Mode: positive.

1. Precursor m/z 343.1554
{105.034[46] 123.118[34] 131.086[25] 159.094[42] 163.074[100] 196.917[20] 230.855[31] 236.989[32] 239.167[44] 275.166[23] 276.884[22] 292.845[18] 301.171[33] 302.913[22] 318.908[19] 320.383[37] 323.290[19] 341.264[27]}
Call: Ion formula probably C20H23O5+. Some main peaks are unassigned, so the spectrum may be mixed. Elutes at 1.6 min.

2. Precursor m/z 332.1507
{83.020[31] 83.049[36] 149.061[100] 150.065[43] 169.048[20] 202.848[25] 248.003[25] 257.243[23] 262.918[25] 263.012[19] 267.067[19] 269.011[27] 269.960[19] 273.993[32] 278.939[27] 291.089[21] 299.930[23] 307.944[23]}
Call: Ion formula probably C18H22NO5+. Some main peaks are unassigned, so the spectrum may be mixed. Elutes at 1.7 min.

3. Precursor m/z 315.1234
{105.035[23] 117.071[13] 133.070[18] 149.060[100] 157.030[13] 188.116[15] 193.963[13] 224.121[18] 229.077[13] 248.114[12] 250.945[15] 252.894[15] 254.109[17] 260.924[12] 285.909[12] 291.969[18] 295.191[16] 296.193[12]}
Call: Tentatively Diethylene glycol dibenzoate, O=C(OCCOCCOC(=O)c1ccccc1)c1ccccc1 or a related isomer (C18H18O5, [M+H]+). Elutes at 3.9 min.

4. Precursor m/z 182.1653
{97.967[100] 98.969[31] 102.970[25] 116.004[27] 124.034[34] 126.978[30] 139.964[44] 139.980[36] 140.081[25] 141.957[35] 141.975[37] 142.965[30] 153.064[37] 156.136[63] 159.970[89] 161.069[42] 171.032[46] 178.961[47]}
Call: Ion formula probably C10H20N3+. A better scan would help confirm this. Some main peaks are unassigned, so the spectrum may be mixed. Elutes at 4.6 min.

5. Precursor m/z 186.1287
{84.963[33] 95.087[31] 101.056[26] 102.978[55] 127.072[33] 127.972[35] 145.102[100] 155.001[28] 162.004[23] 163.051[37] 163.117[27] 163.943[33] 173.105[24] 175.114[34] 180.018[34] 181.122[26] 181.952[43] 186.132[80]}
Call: By mass alone: 145.102 C11H13+, 95.087 C7H11+. No confident formula. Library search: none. Elutes at 4.7 min.

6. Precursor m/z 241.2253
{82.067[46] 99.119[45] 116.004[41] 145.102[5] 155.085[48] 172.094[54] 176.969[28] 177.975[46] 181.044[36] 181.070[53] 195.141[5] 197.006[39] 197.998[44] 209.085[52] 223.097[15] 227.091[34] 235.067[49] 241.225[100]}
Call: No confident formula. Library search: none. Elutes at 4.9 min.

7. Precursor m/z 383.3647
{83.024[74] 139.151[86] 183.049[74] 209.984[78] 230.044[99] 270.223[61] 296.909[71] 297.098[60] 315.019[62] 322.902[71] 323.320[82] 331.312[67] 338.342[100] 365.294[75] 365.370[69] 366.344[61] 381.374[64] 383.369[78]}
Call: Precursor loses CH3NO to 338.342. By mass alone: 83.024 C3H3N2O+. No confident formula. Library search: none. Elutes at 5.7 min.

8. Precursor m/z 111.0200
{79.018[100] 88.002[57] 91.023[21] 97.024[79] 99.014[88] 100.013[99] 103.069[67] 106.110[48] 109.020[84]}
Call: Ion formula probably C2H8O3P+. A better scan would help confirm this. Some main peaks are unassigned, so the spectrum may be mixed. Elutes at 6.6 min.

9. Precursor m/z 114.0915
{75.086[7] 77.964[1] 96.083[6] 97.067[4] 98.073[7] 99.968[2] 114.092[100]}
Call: Ion formula C6H12NO+; adduct and structure open. Elutes at 7.7 min.

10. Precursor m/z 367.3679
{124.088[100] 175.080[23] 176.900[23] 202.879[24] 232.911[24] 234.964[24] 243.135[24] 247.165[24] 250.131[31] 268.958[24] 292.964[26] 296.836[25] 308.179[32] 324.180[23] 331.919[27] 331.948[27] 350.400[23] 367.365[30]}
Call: No confident formula. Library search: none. Elutes at 10.0 min.

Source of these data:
Organism or sample type: Pan troglodytes
MS platform: maXis
Preparation in this study: Skin swabs extracted; C18 reversed-phase LC-MS/MS, positive mode, maXis qTOF.
Method: C18 reversed-phase, positive mode, maXis
Material: skin swab
Project: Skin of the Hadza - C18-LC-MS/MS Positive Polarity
